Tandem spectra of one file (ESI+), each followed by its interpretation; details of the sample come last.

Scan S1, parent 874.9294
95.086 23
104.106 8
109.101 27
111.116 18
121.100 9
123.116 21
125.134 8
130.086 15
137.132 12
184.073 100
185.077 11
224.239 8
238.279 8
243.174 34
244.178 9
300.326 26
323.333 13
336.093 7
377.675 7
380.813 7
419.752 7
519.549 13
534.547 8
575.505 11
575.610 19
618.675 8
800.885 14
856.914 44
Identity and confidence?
Low-mass fragments fit 137.132 C10H17+, 123.116 C9H15+, 121.100 C9H13+, 111.116 C8H15+, 109.101 C8H13+, 104.106 C5H14NO+, 95.086 C7H11+. RT = 4383 s

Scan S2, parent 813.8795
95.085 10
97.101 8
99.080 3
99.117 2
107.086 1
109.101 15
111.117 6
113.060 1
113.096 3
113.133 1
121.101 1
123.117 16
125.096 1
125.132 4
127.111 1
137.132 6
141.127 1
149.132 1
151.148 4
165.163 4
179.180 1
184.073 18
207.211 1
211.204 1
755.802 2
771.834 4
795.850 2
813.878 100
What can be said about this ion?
Losses from the precursor: C3H6 to 771.834. Low-mass fragments fit 165.163 C12H21+, 151.148 C11H19+, 137.132 C10H17+, 125.132 C9H17+, 123.117 C9H15+, 121.101 C9H13+, 111.117 C8H15+, 109.101 C8H13+, 107.086 C8H11+, 99.117 C7H15+, 97.101 C7H13+, 95.085 C7H11+. RT = 4381 s

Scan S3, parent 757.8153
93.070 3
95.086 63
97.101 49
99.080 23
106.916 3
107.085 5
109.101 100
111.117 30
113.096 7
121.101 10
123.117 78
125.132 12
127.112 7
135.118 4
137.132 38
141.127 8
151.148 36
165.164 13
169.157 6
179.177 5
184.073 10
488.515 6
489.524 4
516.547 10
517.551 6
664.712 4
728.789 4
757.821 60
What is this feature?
Ranked ion formulas (unconfirmed): C53H105O+ (82% of fragment height). If right, neutral C53H104O, [M+H]+. Assuming C53H105O+: main product ions: 165.164 C12H21+, 151.148 C11H19+, 141.127 C9H17O+, 137.132 C10H17+, 127.112 C8H15O+, 125.132 C9H17+, 123.117 C9H15+, 121.101 C9H13+, 113.096 C7H13O+, 111.117 C8H15+, 109.101 C8H13+, 107.085 C8H11+, 99.080 C6H11O+, 97.101 C7H13+, 95.086 C7H11+. RT = 4388 s

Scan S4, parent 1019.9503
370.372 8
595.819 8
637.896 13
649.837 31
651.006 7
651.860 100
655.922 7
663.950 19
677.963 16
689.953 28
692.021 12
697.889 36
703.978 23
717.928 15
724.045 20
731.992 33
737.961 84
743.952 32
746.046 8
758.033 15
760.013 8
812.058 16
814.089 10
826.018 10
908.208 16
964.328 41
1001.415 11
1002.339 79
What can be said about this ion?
Tentative composition C72H123O2+. This scan alone may not settle the call. Much of the strong signal is not assigned to this ion. RT = 4405 s

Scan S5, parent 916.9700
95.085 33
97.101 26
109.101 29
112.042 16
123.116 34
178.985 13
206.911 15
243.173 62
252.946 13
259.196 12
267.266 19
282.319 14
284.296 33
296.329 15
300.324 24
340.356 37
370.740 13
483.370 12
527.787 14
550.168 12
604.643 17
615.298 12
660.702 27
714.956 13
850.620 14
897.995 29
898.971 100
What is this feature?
Low-mass fragments fit 123.116 C9H15+, 109.101 C8H13+, 97.101 C7H13+, 95.085 C7H11+. RT = 4415 s

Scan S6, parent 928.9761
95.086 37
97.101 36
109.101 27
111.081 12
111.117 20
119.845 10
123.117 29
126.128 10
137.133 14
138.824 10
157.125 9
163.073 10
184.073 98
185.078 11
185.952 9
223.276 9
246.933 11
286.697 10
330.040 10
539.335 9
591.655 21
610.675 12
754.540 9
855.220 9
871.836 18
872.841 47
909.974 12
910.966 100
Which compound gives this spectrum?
Losses from the precursor: H2O to 910.966. Low-mass fragments fit 137.133 C10H17+, 126.128 C8H16N+, 123.117 C9H15+, 111.117 C8H15+, 111.081 C7H11O+, 109.101 C8H13+, 97.101 C7H13+, 95.086 C7H11+. RT = 4411 s

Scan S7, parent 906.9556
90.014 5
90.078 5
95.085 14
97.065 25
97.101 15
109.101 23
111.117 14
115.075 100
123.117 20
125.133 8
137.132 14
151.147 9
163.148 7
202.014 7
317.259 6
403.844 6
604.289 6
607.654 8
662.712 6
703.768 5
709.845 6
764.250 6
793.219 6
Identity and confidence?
Low-mass fragments fit 163.148 C12H19+, 137.132 C10H17+, 125.133 C9H17+, 123.117 C9H15+, 111.117 C8H15+, 109.101 C8H13+, 97.101 C7H13+, 95.085 C7H11+. RT = 4386 s

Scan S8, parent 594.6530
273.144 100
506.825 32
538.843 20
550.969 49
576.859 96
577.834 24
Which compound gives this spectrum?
Ion formula C40H84NO+; adduct and structure open. This scan alone may not settle the call. RT = 4407 s

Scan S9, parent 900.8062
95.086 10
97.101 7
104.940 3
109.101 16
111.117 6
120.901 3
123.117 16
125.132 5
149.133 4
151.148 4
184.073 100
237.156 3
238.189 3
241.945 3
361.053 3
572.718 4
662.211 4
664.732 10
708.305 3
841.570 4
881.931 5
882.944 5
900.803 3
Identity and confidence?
Low-mass fragments fit 125.132 C9H17+, 123.117 C9H15+, 111.117 C8H15+, 109.101 C8H13+, 97.101 C7H13+, 95.086 C7H11+. RT = 4393 s

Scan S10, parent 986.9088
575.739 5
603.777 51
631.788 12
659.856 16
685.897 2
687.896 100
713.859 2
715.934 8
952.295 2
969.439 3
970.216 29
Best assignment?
Tentative composition C63H120NO6+. Much of the strong signal is not assigned to this ion. RT = 4397 s

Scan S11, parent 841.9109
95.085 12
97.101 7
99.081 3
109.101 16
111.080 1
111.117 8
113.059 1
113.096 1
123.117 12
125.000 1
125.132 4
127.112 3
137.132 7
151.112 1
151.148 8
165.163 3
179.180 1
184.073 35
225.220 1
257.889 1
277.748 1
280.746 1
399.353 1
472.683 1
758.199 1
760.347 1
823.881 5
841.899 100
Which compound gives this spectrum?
Low-mass fragments fit 165.163 C12H21+, 151.148 C11H19+, 137.132 C10H17+, 125.132 C9H17+, 123.117 C9H15+, 111.117 C8H15+, 109.101 C8H13+, 99.081 C6H11O+, 97.101 C7H13+, 95.085 C7H11+. RT = 4384 s

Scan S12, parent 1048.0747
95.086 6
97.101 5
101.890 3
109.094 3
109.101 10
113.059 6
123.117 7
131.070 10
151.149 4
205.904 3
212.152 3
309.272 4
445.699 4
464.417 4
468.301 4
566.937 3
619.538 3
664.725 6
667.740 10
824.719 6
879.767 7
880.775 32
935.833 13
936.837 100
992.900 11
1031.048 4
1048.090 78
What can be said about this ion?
Low-mass fragments fit 123.117 C9H15+, 109.101 C8H13+, 97.101 C7H13+, 95.086 C7H11+. RT = 4424 s

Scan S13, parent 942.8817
95.085 38 C7H11+
97.101 68 C7H13+
109.101 100 C8H13+
110.104 17
111.117 47 C8H15+
115.982 14
119.900 15
121.102 20 C9H13+
123.117 73 C9H15+
125.096 24 C8H13O+
137.133 48 C10H17+
149.132 21 C11H17+
151.148 26 C11H19+
167.078 15
193.087 15 C11H13O3+
261.866 15
316.983 13
391.460 15
771.553 14
856.066 14
885.854 16 C58H111NO4+•
923.971 17
924.987 97
Identity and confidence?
Tentative composition C61H116NO5+. RT = 4412 s

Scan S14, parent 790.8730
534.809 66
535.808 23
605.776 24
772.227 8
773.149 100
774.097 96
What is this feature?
Tentative composition C54H112NO+. This scan alone may not settle the call. RT = 4391 s

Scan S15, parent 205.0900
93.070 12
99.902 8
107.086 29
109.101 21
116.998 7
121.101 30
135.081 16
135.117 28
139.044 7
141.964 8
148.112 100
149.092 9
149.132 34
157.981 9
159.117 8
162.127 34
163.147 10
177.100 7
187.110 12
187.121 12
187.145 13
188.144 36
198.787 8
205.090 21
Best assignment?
Low-mass fragments fit 159.117 C12H15+, 109.101 C8H13+. RT = 4416 s

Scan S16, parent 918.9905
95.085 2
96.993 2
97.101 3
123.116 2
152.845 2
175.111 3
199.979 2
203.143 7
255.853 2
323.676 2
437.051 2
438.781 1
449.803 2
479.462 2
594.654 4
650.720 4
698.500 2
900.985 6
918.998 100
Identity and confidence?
Losses from the precursor: H2O to 900.985. Low-mass fragments fit 123.116 C9H15+, 97.101 C7H13+, 95.085 C7H11+. RT = 4419 s

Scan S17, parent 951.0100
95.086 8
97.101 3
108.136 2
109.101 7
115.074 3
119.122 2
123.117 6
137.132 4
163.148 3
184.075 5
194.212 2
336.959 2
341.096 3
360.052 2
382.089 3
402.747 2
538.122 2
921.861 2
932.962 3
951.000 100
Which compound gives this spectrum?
Low-mass fragments fit 163.148 C12H19+, 137.132 C10H17+, 123.117 C9H15+, 109.101 C8H13+, 97.101 C7H13+, 95.086 C7H11+. RT = 4422 s

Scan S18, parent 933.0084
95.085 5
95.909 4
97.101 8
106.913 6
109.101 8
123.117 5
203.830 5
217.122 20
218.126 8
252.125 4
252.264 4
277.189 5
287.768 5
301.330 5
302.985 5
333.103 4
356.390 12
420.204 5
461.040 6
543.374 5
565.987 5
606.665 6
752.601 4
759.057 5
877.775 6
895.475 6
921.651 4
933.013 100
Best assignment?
Low-mass fragments fit 123.117 C9H15+, 109.101 C8H13+, 97.101 C7H13+, 95.085 C7H11+. RT = 4418 s

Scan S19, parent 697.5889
95.085 38 C7H11+
97.101 14 C7H13+
105.070 9 C8H9+
107.086 9 C8H11+
109.101 46 C8H13+
118.123 8
121.101 12 C9H13+
123.117 22 C9H15+
132.138 31
133.101 10 C10H13+
135.117 24 C10H15+
137.132 11 C10H17+
147.117 40 C11H15+
149.132 15 C11H17+
161.132 35 C12H17+
175.148 16 C13H19+
203.179 7 C15H23+
243.211 10 C18H27+
257.225 8
259.240 8
296.332 11
311.297 8
329.245 91 C20H34NaO2+
369.351 25
552.608 14
566.623 20
580.639 100
697.589 16 C47H78NaO2+ precursor
Annotation?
Ion formula C47H78NaO2+; adduct and structure open. This scan alone may not settle the call. Estimated probability 0.91. RT = 4380 s

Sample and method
Organism or sample type: Homo sapiens
MS platform: LTQ Orbitrap Velos
Study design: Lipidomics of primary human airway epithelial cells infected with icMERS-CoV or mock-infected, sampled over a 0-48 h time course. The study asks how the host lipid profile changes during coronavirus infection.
Run details: time: 36 h; treatment: mock infection; method: lipidomics LC-MS/MS positive mode, HSS T3 column, LTQ Orbitrap Velos; material: primary human airway epithelial cells
Dataset: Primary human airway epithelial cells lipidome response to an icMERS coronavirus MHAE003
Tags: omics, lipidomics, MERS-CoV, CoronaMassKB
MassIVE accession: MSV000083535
